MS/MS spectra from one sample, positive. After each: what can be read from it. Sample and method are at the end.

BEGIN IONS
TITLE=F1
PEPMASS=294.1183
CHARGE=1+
72.0810 12 C4H10N+
84.0445 10 C4H6NO+
84.0809 24 C5H10N+
126.0549 28 C6H8NO2+ (C5H12O6 lost)
138.0549 100 C7H8NO2+ (C4H12O6 lost)
144.0654 20 C6H10NO3+ (C5H10O5 lost)
168.0655 22 C8H10NO3+ (C3H10O5 lost)
186.0760 18 C8H12NO4+ (C3H8O4 lost)
206.1175 15
276.1074 8 C11H18NO7+ (H2O lost)
END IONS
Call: Likely N-Acetylmuramic Acid, CC(=O)NC1C(O)OC(CO)C(O)C1OC(C)C(=O)O or a close isomer (C11H19NO8, [M+H]+). Confidence 0.86. RT = 25 s.
Possible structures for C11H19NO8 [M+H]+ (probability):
N-Acetylmuramic Acid, CC(=O)NC1C(O)OC(CO)C(O)C1OC(C)C(=O)O (61%)
something else (39%)

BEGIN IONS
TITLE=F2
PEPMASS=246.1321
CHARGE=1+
70.0654 70 C4H8N+ (C7H12O5 lost)
72.0810 42 C4H10N+ (C7H10O5 lost)
84.0808 14 C5H10N+ (C6H10O5 lost)
86.0965 100 C5H12N+ (C6H8O5 lost)
101.0709 22
118.0862 25 C5H12NO2+ (C6H8O3 lost)
129.1021 15
200.1279 34 C10H18NO3+ (CH2O2 lost)
228.1218 19 C11H18NO4+ (H2O lost)
246.1343 12 C11H20NO5+ (precursor)
END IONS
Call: Ion C11H20NO5+, likely [M+H]+ of C11H19NO5; structure open. Confidence 0.83. RT = 26 s

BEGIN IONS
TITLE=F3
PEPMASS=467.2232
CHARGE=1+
70.0654 54 C4H8N+
72.0810 9 C4H10N+
86.0964 7 C5H12N+
116.0705 27 C5H10NO2+
132.1023 5 C6H14NO2+
137.0456 100
138.0488 6
213.1232 5 C10H17N2O3+
215.1390 97 C10H19N2O3+
216.1424 11
END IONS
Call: Best ion formula, uncertain: C19H35N2O11+. This ion alone may not settle the call. Confidence 0.79. RT = 26 s

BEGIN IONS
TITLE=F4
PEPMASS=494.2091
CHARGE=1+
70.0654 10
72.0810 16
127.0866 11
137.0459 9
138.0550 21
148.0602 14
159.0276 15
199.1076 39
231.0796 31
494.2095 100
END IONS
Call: Fragments with one fitting formula: 72.0810 C4H10N+, 70.0654 C4H8N+. No formula scored well. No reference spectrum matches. RT = 27 s

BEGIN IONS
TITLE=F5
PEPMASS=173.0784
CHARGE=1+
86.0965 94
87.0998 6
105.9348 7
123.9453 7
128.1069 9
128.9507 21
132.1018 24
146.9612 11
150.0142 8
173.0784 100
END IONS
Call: No formula scored well. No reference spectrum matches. RT = 27 s

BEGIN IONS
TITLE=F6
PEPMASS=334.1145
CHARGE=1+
60.0448 26 C2H6NO+
72.0811 31 C4H10N+
86.0965 48 C5H12N+
151.0390 47 C8H7O3+ (C5H13NO6 lost)
173.1284 27
179.0338 100 C9H7O4+ (C4H13NO5 lost)
189.0868 31
196.0603 25 C9H10NO4+ (C4H10O5 lost)
201.1233 36
217.0820 23
END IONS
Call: Ion C13H20NO9+, likely [M+H]+ of C13H19NO9; structure open. Confidence 0.88. RT = 27 s.
Possible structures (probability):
5-N-Acetyl-9-O-acetyl-2-deoxy-2,3-didehydro-neuraminic acid, CC(=O)NC1C(O)C=C(C(=O)O)OC1C(O)C(O)COC(C)=O as [M+H]+ (15%)
N-Acetyl-9-O-acetylneuraminic acid, CC(=O)NC1C(O)CC(O)(C(=O)O)OC1C(O)C(O)COC(C)=O as [M+H-H2O]+ (9%)
CC(=O)NC1C(O)CC2(OC(C)=O)OC1C(C(O)CO)OC2=O as [M+H]+ (4%)
CC(=O)NC1C(O)CC2(O)OC1C(C(O)COC(C)=O)OC2=O as [M+H]+ (3%)
something else (69%)

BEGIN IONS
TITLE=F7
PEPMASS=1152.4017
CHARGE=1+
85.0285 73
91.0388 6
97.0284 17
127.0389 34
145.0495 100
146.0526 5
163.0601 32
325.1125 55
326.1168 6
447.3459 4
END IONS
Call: Fragments with one fitting formula: 91.0388 C3H7O3+, 85.0285 C4H5O2+. No formula scored well. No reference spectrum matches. RT = 27 s

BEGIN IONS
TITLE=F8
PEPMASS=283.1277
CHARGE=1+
56.0499 10 C3H6N+
70.0654 13 C4H8N+
74.0602 100 C3H8NO+
84.0809 9 C5H10N+ (C8H9NO5 lost)
136.0756 26 C8H10NO+ (C5H9NO4 lost)
165.0546 26 C9H9O3+ (C4H10N2O2 lost)
166.0721 28
182.0810 55 C9H12NO3+ (C4H7NO2 lost)
237.1234 13 C12H17N2O3+ (CH2O2 lost)
283.1281 18 C13H19N2O5+ (precursor)
END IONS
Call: Likely Thr-Tyr, CC(O)C(N)C(=O)NC(Cc1ccc(O)cc1)C(=O)O or a close isomer (C13H18N2O5, [M+H]+). Confidence 0.73. RT = 29 s.
Possible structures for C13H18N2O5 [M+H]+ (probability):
Thr-Tyr, CC(O)C(N)C(=O)NC(Cc1ccc(O)cc1)C(=O)O (73%)
something else (27%)

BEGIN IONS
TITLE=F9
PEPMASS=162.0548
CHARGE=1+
79.0213 2
84.9597 7
85.0590 2
106.0651 1 C7H8N+ (C2O2 lost)
115.1311 2
116.0494 4 C8H6N+ (CH2O2 lost)
134.0599 11 C8H8NO+ (CO lost)
139.9819 4
144.0444 6 C9H6NO+ (H2O lost)
162.0549 100 C9H8NO2+ (precursor)
END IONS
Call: Ion C9H8NO2+, likely [M+H]+ of C9H7NO2; structure open. Confidence 0.74. RT = 29 s.
Possible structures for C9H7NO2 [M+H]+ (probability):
3-hydroxy-1H-quinolin-2-one, O=c1[nH]c2ccccc2cc1O (8%)
5-Methylisatin, Cc1ccc2c(c1)C(=O)C(=O)N2 (3%)
something else (89%)

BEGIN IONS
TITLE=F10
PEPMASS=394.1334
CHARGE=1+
70.0654 85 C4H8N+
84.0809 51 C5H10N+
129.1021 31
136.0754 32 C8H10NO+
150.0556 31 C8H8NO2+
151.0391 46 C8H7O3+
178.0500 34 C9H8NO3+
179.0337 100 C9H7O4+
196.0602 42 C9H10NO4+ (C6H14O7 lost)
230.1132 53
END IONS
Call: Ion C15H24NO11+, likely [M+H]+ of C15H23NO11; structure open. A better scan would help confirm this. Confidence 0.89. RT = 29 s.
Possible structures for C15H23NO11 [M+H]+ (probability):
CC(=O)NC1C(O)CC(O)(C(=O)O)OC1C(OC(C)=O)C(O)COC(C)=O (25%)
CC(=O)NC1C(O)CC(O)(C(=O)O)OC1C(O)C(COC(C)=O)OC(C)=O (9%)
CC(=O)NC(C(O)CC(=O)C(=O)O)C(O)C(OC(C)=O)C(O)COC(C)=O (8%)
something else (58%)

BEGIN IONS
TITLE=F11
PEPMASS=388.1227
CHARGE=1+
70.0655 6 C4H8N+
72.0811 6 C4H10N+
84.0445 5 C4H6NO+
84.0808 7 C5H10N+
86.0965 11 C5H12N+
120.0807 100 C8H10N+
129.1021 11
130.0498 8 C5H8NO3+
166.0862 77 C9H12NO2+
356.0953 7 C13H19NNaO9+ (CH4O lost)
END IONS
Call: Best ion formula, uncertain: C14H23NNaO10+. This ion alone may not settle the call. Confidence 0.64. RT = 29 s

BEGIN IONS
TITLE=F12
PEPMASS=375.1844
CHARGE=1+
70.0654 30 C4H8N+
72.0810 50 C4H10N+
84.0444 29 C4H6NO+
84.0808 36 C5H10N+
86.0965 100 C5H12N+
118.0863 23 C5H12NO2+
120.0805 25 C8H10N+
129.1022 39 C6H13N2O+
166.0865 24 C9H12NO2+
212.0908 30 C10H14NO4+ (C5H13N3O3 lost)
END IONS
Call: Ion C15H27N4O7+, likely [M+H]+ of C15H26N4O7; structure open. Confidence 0.82. RT = 30 s

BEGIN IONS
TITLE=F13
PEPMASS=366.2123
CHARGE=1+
70.0654 69 C4H8N+
110.0712 100 C5H8N3+
120.0807 17 C8H10N+
156.0766 25 C6H10N3O2+
166.0859 13 C9H12NO2+
229.1546 54 C11H21N2O3+ (C6H7N3O lost)
235.1188 40 C11H15N4O2+ (C6H13NO2 lost)
330.1919 32 C17H24N5O2+ (2 H2O lost)
348.2024 26 C17H26N5O3+ (H2O lost)
366.2140 13 C17H28N5O4+ (precursor)
END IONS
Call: Ion C17H28N5O4+, likely [M+H]+ of C17H27N5O4; structure open. Confidence 0.95. RT = 30 s.
Possible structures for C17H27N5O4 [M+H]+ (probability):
CC(C)CC(NC(=O)C1CCCN1C(=O)C(N)Cc1cnc[nH]1)C(=O)O (28%)
CCC(C)C(NC(=O)C1CCCN1C(=O)C(N)Cc1cnc[nH]1)C(=O)O (17%)
something else (55%)

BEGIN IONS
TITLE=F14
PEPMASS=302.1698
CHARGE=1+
60.0448 13 C2H6NO+
70.0654 100 C4H8N+
72.0810 17 C4H10N+
86.0965 7 C5H12N+
118.0861 6 C5H12NO2+ (C8H12N2O3 lost)
157.0971 66 C7H13N2O2+ (C6H11NO3 lost)
185.0919 41 C8H13N2O3+ (C5H11NO2 lost)
215.1390 72 C10H19N2O3+ (C3H5NO2 lost)
216.1425 8
302.1702 20 C13H24N3O5+ (precursor)
END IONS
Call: Likely Ser-Pro-Val, CC(C)C(NC(=O)C1CCCN1C(=O)C(N)CO)C(=O)O or a close isomer (C13H23N3O5, [M+H]+). Class: Carboxylic acids and derivatives. Confidence 0.72. RT = 31 s.
Possible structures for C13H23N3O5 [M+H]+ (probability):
Ser-Pro-Val, CC(C)C(NC(=O)C1CCCN1C(=O)C(N)CO)C(=O)O (72%)
something else (28%)

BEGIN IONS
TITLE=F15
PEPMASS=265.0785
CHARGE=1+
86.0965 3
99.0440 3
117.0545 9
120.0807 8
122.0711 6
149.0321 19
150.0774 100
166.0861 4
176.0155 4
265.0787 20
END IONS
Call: Likely Thymidine, Cc1cn(C2CC(O)C(CO)O2)c(=O)[nH]c1=O (C10H14N2O5, [M+Na]+). RT = 32 s

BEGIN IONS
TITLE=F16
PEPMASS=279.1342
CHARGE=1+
70.0654 100 C4H8N+
84.0808 27 C5H10N+ (C9H9NO4 lost)
104.0527 6
120.0807 7 C8H10N+ (C6H9NO4 lost)
133.0316 6
150.0582 10
158.0599 6 C10H8NO+ (C4H11NO3 lost)
176.0705 8 C10H10NO2+ (C4H9NO2 lost)
204.0438 6
279.1337 14 C14H19N2O4+ (precursor)
END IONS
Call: Tentatively prolyltyrosine, O=C(O)C(Cc1ccc(O)cc1)NC(=O)C1CCCN1 or a related isomer (C14H18N2O4, [M+H]+). Confidence 0.64. RT = 33 s.
Possible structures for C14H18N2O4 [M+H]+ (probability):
prolyltyrosine, O=C(O)C(Cc1ccc(O)cc1)NC(=O)C1CCCN1 (64%)
something else (36%)

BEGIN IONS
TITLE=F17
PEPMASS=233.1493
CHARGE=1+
56.0499 9 C3H6N+ (C7H15NO4 lost)
58.0656 4
74.0603 100 C3H8NO+ (C7H13NO3 lost)
75.0636 4
86.0965 25 C5H12N+ (C5H9NO4 lost)
101.0709 6 C4H9N2O+ (C6H12O3 lost)
132.1018 33 C6H14NO2+ (C4H7NO2 lost)
187.1440 29 C9H19N2O2+ (CH2O2 lost)
215.1392 6 C10H19N2O3+ (H2O lost)
233.1494 14 C10H21N2O4+ (precursor)
END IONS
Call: Ion C10H21N2O4+, likely [M+H]+ of C10H20N2O4; structure open. Confidence 0.99. RT = 33 s.
Possible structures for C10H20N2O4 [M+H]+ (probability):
Threonylleucine, CC(C)CC(NC(=O)C(N)C(C)O)C(=O)O (30%)
Thr-Ile, CCC(C)C(NC(=O)C(N)C(C)O)C(=O)O (10%)
something else (60%)

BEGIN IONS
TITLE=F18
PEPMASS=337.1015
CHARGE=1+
70.0654 34 C4H8N+
72.0810 19 C4H10N+
84.0808 19 C5H10N+
86.0964 22 C5H12N+
173.0919 23 C7H13N2O3+ (C6H5NaO4 lost)
195.0736 25 C7H12N2NaO3+ (C6H6O4 lost)
245.0925 17 C13H13N2O3+ (H5NaO4 lost)
291.0964 56 C12H16N2NaO5+ (CH2O2 lost)
294.1412 36
337.1027 100 C13H18N2NaO7+ (precursor)
END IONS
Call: Best ion formula, uncertain: C13H18N2NaO7+. This ion alone may not settle the call. Confidence 0.63. RT = 35 s

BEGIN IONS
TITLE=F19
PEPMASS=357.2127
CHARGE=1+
70.0654 100 C4H8N+
84.0809 23 C5H10N+
86.0965 27 C5H12N+
129.1020 17 C6H13N2O+
130.0499 16 C5H8NO3+
147.0765 32 C5H11N2O3+
183.1491 37 C10H19N2O+ (C6H10N2O4 lost)
211.1440 17 C11H19N2O2+ (C5H10N2O3 lost)
244.1291 62 C10H18N3O4+ (C6H11NO lost)
357.2137 16 C16H29N4O5+ (precursor)
END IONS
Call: Tentatively Ile-Pro-Gln, CCC(C)C(N)C(=O)N1CCCC1C(=O)NC(CCC(N)=O)C(=O)O or a related isomer (C16H28N4O5, [M+H]+). Confidence 0.52. RT = 35 s.
Possible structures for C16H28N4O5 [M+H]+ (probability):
Leu-Pro-Gln, CC(C)CC(N)C(=O)N1CCCC1C(=O)NC(CCC(N)=O)C(=O)O (24%)
Ile-Pro-Gln, CCC(C)C(N)C(=O)N1CCCC1C(=O)NC(CCC(N)=O)C(=O)O (15%)
something else (61%)

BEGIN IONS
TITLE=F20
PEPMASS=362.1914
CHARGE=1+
60.0561 26
70.0654 35 C4H8N+
86.0349 72
86.0964 100 C5H12N+
187.1440 20 C9H19N2O2+ (C6H9NO5 lost)
215.1388 30 C10H19N2O3+ (C5H9NO4 lost)
216.1131 16 C12H14N3O+ (C3H14O6 lost)
243.1334 17 C11H19N2O4+ (C4H9NO3 lost)
278.1127 59 C13H16N3O4+ (C2H12O3 lost)
304.0916 25
END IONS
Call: Tentatively Leu-Thr-Glu, CC(C)CC(N)C(=O)NC(C(=O)NC(CCC(=O)O)C(=O)O)C(C)O or a related isomer (C15H27N3O7, [M+H]+). Confidence 0.51. RT = 36 s.
Possible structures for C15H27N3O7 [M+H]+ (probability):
Leu-Glu-Thr, CC(C)CC(N)C(=O)NC(CCC(=O)O)C(=O)NC(C(=O)O)C(C)O (9%)
Ile-Glu-Thr, CCC(C)C(N)C(=O)NC(CCC(=O)O)C(=O)NC(C(=O)O)C(C)O (5%)
Leu-Thr-Glu, CC(C)CC(N)C(=O)NC(C(=O)NC(CCC(=O)O)C(=O)O)C(C)O (4%)
something else (82%)

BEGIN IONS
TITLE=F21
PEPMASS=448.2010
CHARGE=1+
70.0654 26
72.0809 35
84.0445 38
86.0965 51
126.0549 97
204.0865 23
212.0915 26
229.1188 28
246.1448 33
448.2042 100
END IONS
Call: Fragments with one fitting formula: 86.0965 C5H12N+, 84.0445 C4H6NO+, 72.0809 C4H10N+, 70.0654 C4H8N+. No formula scored well. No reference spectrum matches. RT = 36 s

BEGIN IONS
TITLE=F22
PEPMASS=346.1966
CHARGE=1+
70.0655 15 C4H8N+
72.0810 47 C4H10N+
84.0809 13 C5H10N+
86.0965 100 C5H12N+
129.1021 10 C6H13N2O+
156.0769 13 C6H10N3O2+ (C9H18O4 lost)
185.1648 60 C10H21N2O+ (C5H7NO5 lost)
186.1684 7
213.1596 25 C11H21N2O2+ (C4H7NO4 lost)
234.1236 21 C12H16N3O2+ (C3H12O4 lost)
END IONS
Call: Ion C15H28N3O6+, likely [M+H]+ of C15H27N3O6; structure open. Confidence 0.97. RT = 36 s.
Possible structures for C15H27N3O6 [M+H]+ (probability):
Val-Leu-Asp, CC(C)CC(NC(=O)C(N)C(C)C)C(=O)NC(CC(=O)O)C(=O)O (11%)
Val-Ile-Asp, CCC(C)C(NC(=O)C(N)C(C)C)C(=O)NC(CC(=O)O)C(=O)O (5%)
Leu-Val-Asp, CC(C)CC(N)C(=O)NC(C(=O)NC(CC(=O)O)C(=O)O)C(C)C (3%)
something else (81%)

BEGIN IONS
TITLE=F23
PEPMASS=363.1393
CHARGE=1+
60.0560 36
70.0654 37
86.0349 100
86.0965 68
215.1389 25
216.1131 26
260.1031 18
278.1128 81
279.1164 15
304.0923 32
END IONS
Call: Fragments with one fitting formula: 86.0965 C5H12N+, 70.0654 C4H8N+. No formula scored well. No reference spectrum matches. RT = 36 s

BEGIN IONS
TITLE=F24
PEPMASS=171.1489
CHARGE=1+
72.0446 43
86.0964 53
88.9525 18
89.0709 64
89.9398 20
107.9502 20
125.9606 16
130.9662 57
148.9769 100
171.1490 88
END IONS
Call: Best ion formula, uncertain: C9H19N2O+. RT = 36 s

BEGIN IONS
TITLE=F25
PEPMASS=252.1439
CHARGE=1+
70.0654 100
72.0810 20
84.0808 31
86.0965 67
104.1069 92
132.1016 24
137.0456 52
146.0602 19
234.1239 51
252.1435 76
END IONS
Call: Losses from the precursor: C6H12O6 to 72.0810. Fragments with one fitting formula: 104.1069 C5H14NO+, 86.0965 C5H12N+, 84.0808 C5H10N+, 72.0810 C4H10N+, 70.0654 C4H8N+. Ranked ion formulas (unconfirmed): C10H22NO6+ (56% of fragment height). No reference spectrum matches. RT = 37 s

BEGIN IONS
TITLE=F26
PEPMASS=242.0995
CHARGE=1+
70.0654 11 C4H8N+ (C5H9NaO5 lost)
84.0444 11 C4H6NO+ (C5H11NaO4 lost)
84.0808 9 C5H10N+ (C4H7NaO5 lost)
86.0965 29 C5H12N+ (C4H5NaO5 lost)
112.0368 12 C3H7NNaO2+ (C6H10O3 lost)
129.1021 17
132.1017 9 C6H14NO2+ (C3H3NaO3 lost)
197.1281 12
224.0894 10 C9H15NNaO4+ (H2O lost)
242.0997 100 C9H17NNaO5+ (precursor)
END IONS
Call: Tentatively pantothenic acid, CC(C)(CO)C(O)C(=O)NCCC(=O)O (C9H17NO5, [M+Na]+). Confidence 0.69. RT = 37 s.
Possible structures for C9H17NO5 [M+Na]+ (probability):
pantothenic acid, CC(C)(CO)C(O)C(=O)NCCC(=O)O (69%)
something else (31%)

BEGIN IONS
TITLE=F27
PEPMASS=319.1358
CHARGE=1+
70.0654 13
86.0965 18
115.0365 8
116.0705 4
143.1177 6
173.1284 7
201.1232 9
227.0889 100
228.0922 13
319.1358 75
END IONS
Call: Fragments with one fitting formula: 86.0965 C5H12N+, 70.0654 C4H8N+. No formula scored well. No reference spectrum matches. RT = 38 s

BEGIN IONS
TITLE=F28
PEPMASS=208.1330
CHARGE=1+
60.0812 11 C3H10N+ protonated trimethylamine
84.9597 15
103.0542 12 C8H7+ (C4H11NO2 lost)
107.0490 10 C7H7O+ (C5H11NO lost)
125.9862 4
131.0491 30 C9H7O+ (C3H11NO lost)
143.9967 5
149.0598 17 C9H9O2+ (C3H9N lost)
184.9691 6
208.1331 100 C12H18NO2+ (precursor)
END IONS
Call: Likely Phenylalanine betaine, C[N+](C)(C)C(Cc1ccccc1)C(=O)[O-] (C12H18NO2, [M]+). Confidence 0.78. RT = 38 s.
Possible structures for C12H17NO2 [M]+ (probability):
Phenylalanine betaine, C[N+](C)(C)C(Cc1ccccc1)C(=O)[O-] (78%)
something else (22%)

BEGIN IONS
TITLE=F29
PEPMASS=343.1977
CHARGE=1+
70.0654 100 C4H8N+
72.0811 16 C4H10N+
86.0965 34 C5H12N+
110.0712 24 C5H8N3+
116.0703 17 C5H10NO2+
118.0862 13 C5H12NO2+
209.0927 12 C10H13N2O3+ (C5H14N2O2 lost)
230.1130 28 C9H16N3O4+ (C6H11NO lost)
231.0973 33 C9H15N2O5+ (C6H12N2 lost)
343.1977 13 C15H27N4O5+ (precursor)
END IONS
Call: Tentatively Leu-Asn-Pro, CC(C)CC(N)C(=O)NC(CC(N)=O)C(=O)N1CCCC1C(=O)O or a related isomer (C15H26N4O5, [M+H]+). Confidence 0.51. RT = 38 s.
Possible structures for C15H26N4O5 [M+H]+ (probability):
Leu-Asn-Pro, CC(C)CC(N)C(=O)NC(CC(N)=O)C(=O)N1CCCC1C(=O)O (12%)
Ile-Asn-Pro, CCC(C)C(N)C(=O)NC(CC(N)=O)C(=O)N1CCCC1C(=O)O (6%)
something else (82%)

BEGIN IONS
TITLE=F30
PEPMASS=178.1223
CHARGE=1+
55.9349 3
58.0656 21 C3H8N+ dimethyliminium
91.0542 12 C7H7+ (C4H9NO lost)
119.0491 50 C8H7O+ (C3H9N lost)
120.0523 4
128.9507 8
135.9452 4
146.9612 4
155.9747 3
178.1225 100 C11H16NO+ (precursor)
END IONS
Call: Likely trimethyl(phenacyl)azanium, C[N+](C)(C)CC(=O)c1ccccc1 (C11H16NO, [M]+). Confidence 0.75. RT = 38 s.
Possible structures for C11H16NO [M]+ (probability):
trimethyl(phenacyl)azanium, C[N+](C)(C)CC(=O)c1ccccc1 (75%)
something else (25%)

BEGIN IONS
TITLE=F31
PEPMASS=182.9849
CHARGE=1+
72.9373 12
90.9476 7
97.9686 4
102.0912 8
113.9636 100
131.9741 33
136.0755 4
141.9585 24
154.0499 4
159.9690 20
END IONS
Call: Reads as inorganic or metal-containing ion. Confidence 0.80. RT = 38 s

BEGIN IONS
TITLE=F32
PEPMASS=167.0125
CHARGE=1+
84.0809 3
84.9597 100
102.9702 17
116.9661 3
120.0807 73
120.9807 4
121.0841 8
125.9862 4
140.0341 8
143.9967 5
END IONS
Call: Likely calcium adduct ion: CaC5H7N2O2+. Confidence 0.86. RT = 40 s

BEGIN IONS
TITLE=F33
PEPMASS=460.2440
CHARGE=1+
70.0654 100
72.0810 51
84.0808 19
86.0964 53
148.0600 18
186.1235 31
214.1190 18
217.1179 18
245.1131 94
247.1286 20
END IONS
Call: Fragments with one fitting formula: 86.0964 C5H12N+, 84.0808 C5H10N+, 72.0810 C4H10N+, 70.0654 C4H8N+. Ranked ion formulas (unconfirmed): C24H34N3O6+ (88% of fragment height). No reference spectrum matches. RT = 40 s

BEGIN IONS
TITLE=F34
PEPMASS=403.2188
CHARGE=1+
70.0654 93 C4H8N+
72.0809 39 C4H10N+
74.0602 7 C3H8NO+
84.0808 30 C5H10N+
86.0965 59 C5H12N+
101.0711 8 C4H9N2O+
116.0705 9 C5H10NO2+
129.1022 23 C6H13N2O+
159.0771 8 C6H11N2O3+
215.1388 100 C10H19N2O3+ (C7H12N2O4 lost)
END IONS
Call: Best ion formula, uncertain: C17H31N4O7+. This ion alone may not settle the call. Confidence 0.81. RT = 40 s

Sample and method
Organism: Mus musculus
Acquired on: Q Exactive
Material: feces
Strain: C57BL/6N
Method: C18 UHPLC, Q Exactive, positive mode
Title: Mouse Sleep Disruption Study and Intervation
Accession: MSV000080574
